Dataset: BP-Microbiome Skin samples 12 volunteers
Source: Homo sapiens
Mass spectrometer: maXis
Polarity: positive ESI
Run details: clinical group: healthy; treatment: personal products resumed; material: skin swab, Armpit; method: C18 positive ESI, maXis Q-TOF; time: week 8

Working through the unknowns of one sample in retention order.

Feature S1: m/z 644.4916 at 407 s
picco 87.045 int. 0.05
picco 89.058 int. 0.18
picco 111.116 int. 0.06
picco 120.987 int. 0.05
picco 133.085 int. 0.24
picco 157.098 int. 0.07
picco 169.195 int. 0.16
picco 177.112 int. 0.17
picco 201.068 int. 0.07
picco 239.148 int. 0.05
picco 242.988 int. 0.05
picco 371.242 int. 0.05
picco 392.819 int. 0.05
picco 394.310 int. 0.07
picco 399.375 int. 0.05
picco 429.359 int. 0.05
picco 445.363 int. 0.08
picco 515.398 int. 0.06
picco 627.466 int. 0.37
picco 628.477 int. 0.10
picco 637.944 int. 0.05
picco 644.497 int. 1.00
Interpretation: Ion formula probably C32H70NO11+.

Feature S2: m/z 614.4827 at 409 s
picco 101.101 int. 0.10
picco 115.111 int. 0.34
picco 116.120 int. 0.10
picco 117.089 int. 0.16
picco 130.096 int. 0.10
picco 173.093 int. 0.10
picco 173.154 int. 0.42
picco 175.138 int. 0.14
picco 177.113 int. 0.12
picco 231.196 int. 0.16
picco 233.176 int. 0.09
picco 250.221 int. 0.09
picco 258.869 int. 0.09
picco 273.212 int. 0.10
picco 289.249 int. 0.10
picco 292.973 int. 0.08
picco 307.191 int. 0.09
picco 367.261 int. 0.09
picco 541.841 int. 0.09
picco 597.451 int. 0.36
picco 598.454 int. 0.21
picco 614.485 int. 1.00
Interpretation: The ion is C31H68NO10+. This scan alone may not settle the call.

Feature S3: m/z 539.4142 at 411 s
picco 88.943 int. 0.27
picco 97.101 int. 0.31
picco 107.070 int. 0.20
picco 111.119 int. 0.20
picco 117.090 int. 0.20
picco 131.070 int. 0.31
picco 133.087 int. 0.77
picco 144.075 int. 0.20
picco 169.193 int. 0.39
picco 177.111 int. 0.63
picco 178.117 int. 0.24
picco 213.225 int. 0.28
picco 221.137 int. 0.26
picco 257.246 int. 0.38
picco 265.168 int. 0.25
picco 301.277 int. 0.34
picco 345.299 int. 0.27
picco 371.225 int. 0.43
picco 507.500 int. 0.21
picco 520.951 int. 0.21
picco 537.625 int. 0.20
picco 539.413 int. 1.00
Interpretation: Ion formula probably C28H59O9+.

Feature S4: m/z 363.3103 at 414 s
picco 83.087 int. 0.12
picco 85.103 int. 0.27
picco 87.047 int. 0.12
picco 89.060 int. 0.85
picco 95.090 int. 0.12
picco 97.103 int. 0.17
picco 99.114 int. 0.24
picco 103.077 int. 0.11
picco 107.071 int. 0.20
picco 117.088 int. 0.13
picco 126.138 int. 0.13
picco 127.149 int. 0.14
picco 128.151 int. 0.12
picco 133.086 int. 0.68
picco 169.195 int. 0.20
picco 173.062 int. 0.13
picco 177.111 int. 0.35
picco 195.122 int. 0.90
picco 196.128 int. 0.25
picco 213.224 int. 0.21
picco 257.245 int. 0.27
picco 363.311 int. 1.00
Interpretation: Tentatively 3,6,9,12-Tetraoxatetracosan-1-ol, CCCCCCCCCCCCOCCOCCOCCOCCO or a related isomer (C20H42O5, [M+H]+). Class: Organooxygen compounds. (p = 0.55).
Possible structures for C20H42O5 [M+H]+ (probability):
- 3,6,9,12-Tetraoxatetracosan-1-ol, CCCCCCCCCCCCOCCOCCOCCOCCO: 0.39
- none of these: 0.61
Peak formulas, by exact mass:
- 363.311: C20H43O5+ precursor
- 257.245: C16H33O2+ (C4H10O3 lost)
- 195.122: C8H19O5+ (C12H24 lost)
- 169.195: C12H25+ (C8H18O5 lost)
- 127.149: C9H19+
- 107.071: C4H11O3+
- 83.087: C6H11+

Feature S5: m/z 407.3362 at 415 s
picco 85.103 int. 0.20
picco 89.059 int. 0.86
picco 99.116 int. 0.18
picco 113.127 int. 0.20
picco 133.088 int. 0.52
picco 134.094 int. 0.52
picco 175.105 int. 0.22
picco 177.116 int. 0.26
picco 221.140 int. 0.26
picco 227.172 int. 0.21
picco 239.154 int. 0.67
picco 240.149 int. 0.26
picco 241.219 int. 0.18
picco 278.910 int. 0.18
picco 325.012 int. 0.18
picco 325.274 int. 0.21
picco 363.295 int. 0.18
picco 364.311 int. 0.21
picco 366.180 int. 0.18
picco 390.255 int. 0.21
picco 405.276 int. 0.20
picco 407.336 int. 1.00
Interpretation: Tentatively Laureth-5, CCCCCCCCCCCCOCCOCCOCCOCCOCCO or a related isomer (C22H46O6, [M+H]+). Some main peaks are unassigned, so the spectrum may be mixed.

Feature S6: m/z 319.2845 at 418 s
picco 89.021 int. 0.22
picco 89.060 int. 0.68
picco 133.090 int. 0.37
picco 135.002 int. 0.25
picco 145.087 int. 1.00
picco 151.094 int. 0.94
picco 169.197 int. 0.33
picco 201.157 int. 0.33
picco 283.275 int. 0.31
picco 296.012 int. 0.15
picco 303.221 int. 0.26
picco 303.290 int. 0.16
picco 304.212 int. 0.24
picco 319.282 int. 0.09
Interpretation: Ion C18H39O4+, likely [M+H]+ of C18H38O4; structure open. Some main peaks are unassigned, so the spectrum may be mixed.

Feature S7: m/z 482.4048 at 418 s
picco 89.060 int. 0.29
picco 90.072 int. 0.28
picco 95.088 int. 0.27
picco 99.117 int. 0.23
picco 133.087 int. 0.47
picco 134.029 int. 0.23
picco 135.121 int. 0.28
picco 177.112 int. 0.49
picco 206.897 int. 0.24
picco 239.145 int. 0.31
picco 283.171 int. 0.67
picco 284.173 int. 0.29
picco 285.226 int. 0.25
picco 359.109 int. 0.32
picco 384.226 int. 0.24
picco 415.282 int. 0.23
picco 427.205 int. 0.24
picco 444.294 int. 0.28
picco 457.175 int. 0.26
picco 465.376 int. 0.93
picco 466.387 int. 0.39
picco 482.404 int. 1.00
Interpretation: The ion is C25H56NO7+. This scan alone may not settle the call. Some main peaks are unassigned, so the spectrum may be mixed.

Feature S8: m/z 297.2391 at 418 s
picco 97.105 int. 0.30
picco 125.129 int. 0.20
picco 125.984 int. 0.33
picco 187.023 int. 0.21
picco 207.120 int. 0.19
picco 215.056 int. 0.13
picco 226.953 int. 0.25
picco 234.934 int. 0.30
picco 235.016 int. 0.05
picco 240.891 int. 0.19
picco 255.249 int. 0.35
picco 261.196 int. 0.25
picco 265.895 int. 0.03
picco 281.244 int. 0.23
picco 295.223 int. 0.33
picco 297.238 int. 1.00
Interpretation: Ion formula probably C16H34NaO3+. Another ion of the same compound would help confirm this. Some main peaks are unassigned, so the spectrum may be mixed.

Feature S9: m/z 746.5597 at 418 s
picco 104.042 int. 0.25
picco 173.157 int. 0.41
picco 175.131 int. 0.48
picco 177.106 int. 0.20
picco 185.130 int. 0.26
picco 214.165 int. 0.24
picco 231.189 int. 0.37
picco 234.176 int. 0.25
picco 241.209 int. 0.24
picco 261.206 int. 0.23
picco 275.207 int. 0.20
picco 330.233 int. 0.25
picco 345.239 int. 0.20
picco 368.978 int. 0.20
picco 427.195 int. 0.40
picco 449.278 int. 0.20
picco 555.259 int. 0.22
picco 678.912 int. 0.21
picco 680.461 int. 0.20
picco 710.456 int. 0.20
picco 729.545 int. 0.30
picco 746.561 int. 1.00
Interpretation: Ion formula probably C37H80NO13+. This scan alone may not settle the call. Some main peaks are unassigned, so the spectrum may be mixed.

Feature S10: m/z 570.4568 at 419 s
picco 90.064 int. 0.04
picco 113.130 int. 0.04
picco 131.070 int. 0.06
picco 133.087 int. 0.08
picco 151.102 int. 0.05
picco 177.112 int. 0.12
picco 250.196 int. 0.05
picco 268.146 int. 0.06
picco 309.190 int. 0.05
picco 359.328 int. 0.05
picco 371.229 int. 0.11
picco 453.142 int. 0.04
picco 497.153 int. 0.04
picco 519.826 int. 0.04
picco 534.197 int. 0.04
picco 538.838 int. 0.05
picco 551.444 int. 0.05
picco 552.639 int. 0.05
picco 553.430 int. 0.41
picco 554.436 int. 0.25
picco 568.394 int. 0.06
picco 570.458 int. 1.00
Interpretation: Ion formula probably C29H64NO9+. The call may need more than this one scan.

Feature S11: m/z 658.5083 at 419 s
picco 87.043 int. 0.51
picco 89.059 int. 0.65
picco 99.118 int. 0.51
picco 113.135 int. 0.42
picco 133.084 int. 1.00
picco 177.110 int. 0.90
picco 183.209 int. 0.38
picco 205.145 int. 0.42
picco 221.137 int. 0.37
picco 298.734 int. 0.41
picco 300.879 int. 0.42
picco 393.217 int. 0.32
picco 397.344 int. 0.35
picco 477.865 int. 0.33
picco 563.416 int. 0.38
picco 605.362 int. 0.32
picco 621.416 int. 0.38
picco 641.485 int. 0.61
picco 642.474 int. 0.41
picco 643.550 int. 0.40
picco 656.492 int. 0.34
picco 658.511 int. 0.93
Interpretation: Ion formula probably C33H72NO11+.

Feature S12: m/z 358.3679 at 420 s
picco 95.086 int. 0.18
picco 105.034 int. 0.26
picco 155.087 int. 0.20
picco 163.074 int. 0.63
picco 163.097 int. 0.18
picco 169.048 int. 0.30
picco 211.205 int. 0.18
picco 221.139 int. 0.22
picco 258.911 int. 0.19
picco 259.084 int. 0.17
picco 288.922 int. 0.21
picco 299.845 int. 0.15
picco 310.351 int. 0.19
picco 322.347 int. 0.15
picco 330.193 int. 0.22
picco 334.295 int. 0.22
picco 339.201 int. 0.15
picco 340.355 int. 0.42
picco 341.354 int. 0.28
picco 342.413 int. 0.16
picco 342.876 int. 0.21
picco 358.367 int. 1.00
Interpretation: Ion formula probably C22H48NO2+.

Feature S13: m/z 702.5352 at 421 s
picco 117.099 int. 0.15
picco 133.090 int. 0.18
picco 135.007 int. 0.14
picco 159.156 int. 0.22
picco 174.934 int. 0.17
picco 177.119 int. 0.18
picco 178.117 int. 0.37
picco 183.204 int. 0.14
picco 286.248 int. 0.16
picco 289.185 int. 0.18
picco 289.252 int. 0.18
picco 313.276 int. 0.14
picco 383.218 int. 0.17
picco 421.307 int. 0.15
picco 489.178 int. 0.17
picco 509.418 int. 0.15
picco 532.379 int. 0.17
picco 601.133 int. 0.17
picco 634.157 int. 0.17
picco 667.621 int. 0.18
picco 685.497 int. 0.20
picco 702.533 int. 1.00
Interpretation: Ion formula probably C35H76NO12+. This scan alone may not settle the call.

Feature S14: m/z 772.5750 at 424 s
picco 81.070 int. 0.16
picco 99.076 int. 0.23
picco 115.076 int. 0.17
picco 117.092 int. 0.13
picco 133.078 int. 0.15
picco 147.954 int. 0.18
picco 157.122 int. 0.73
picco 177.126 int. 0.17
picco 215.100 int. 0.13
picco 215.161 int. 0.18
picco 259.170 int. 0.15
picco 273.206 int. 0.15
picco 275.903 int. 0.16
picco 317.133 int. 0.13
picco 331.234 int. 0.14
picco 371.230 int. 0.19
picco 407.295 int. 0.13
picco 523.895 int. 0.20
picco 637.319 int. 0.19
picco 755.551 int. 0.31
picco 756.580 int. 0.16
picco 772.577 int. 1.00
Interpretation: Losses from the precursor: NH3 to 755.551. Small ions: 117.092 C6H13O2+.

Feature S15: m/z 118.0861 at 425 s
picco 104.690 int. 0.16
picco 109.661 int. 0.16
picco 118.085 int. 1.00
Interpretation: Ion formula probably C5H12NO2+. This scan alone may not settle the call.

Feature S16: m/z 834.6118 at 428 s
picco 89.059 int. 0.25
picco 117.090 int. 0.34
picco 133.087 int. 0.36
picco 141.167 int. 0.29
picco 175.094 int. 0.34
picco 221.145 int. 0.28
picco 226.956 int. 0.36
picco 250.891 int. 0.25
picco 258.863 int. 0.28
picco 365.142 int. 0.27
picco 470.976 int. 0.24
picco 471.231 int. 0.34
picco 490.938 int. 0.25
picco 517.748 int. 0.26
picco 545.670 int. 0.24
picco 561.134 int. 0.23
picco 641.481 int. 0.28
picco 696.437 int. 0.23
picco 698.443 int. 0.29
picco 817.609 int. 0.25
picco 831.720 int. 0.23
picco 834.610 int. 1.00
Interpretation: Ion formula probably C48H84NO10+. The call may need more than this one scan. Some main peaks are unassigned, so the spectrum may be mixed.

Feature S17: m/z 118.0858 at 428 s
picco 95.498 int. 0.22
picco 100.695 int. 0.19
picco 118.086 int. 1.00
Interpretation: Ion formula probably C5H12NO2+. This scan alone may not settle the call.

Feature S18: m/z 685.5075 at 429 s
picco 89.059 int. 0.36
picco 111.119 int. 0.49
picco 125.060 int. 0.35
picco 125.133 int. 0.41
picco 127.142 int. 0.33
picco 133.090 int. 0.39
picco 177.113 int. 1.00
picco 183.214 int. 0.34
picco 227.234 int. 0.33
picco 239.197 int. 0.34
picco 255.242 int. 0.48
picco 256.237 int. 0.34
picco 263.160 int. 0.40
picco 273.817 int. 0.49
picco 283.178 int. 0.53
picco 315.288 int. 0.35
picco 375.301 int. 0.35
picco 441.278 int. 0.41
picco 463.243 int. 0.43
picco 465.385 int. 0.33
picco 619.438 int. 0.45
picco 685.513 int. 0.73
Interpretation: Ion formula probably C35H73O12+. Another ion of the same compound would help confirm this. Some main peaks are unassigned, so the spectrum may be mixed.

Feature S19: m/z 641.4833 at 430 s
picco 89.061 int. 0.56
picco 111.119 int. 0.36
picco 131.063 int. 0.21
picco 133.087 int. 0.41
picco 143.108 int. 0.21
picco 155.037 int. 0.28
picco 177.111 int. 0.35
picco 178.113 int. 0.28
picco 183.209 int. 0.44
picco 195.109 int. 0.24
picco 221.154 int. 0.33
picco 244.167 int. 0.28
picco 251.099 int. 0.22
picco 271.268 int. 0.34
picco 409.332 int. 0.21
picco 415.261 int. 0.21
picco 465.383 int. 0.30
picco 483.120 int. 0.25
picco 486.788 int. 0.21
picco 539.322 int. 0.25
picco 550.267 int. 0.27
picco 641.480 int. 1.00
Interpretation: Ion C33H69O11+, likely [M+H]+ of C33H68O11; structure open. Some main peaks are unassigned, so the spectrum may be mixed.

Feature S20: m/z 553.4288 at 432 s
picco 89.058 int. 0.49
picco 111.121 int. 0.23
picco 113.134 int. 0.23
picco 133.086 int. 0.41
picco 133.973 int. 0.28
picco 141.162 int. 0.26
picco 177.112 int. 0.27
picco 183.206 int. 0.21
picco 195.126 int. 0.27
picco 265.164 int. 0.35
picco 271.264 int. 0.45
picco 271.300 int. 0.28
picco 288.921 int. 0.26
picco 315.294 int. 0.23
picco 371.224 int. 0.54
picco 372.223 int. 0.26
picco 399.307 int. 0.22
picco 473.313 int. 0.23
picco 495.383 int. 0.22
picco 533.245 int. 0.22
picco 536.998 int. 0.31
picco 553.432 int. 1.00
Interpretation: Ion formula probably C29H61O9+. This scan alone may not settle the call. Some main peaks are unassigned, so the spectrum may be mixed.

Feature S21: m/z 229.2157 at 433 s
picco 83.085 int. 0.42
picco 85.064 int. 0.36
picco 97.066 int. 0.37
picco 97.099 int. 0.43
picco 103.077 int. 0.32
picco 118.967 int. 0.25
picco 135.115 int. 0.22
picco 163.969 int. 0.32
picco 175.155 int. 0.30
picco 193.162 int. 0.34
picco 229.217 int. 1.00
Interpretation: Ion formula probably C14H29O2+.

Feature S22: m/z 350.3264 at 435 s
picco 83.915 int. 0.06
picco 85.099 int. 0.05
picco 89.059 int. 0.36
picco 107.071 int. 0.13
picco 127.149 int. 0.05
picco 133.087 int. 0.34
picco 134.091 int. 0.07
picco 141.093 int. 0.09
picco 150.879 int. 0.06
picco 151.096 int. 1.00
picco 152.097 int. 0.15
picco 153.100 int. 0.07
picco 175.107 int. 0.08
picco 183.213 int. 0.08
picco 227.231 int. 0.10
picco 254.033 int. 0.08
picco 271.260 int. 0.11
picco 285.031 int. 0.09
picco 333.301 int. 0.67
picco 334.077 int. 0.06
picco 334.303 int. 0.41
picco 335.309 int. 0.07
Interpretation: Tentatively 2-[2-(2-tridecoxyethoxy)ethoxy]ethanol, CCCCCCCCCCCCCOCCOCCOCCO or a related isomer (C19H40O4, [M+NH4]+). This scan alone may not settle the call. (p = 0.62).
Possible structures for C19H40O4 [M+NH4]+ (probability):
- 2-[2-(2-tridecoxyethoxy)ethoxy]ethanol, CCCCCCCCCCCCCOCCOCCOCCO: 0.62
- none of these: 0.38
Peak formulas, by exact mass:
- 333.301: C19H41O4+ (NH3 lost)
- 151.096: C6H15O4+ (C13H29N lost)
- 127.149: C9H19+
- 107.071: C4H11O3+
